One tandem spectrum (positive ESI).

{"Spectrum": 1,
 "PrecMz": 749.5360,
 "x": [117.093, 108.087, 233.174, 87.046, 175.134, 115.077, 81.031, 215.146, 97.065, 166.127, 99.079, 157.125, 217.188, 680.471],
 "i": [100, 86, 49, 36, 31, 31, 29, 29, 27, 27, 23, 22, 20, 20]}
Best ion formula, uncertain: C42H78KO8+. Another ion of the same compound would help confirm this. RT 9.3 min.

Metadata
Source: Homo sapiens
Acquired on: maXis
Preparation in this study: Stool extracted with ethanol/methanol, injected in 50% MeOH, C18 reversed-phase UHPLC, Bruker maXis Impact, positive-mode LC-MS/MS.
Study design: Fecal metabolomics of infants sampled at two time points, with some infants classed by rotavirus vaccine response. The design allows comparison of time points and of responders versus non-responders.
Sample: extract: ethanol extraction; recent antibiotic use: <1 month; material: stool
Title: CMI - UVA Fecal Metabolomics 10.11.2018
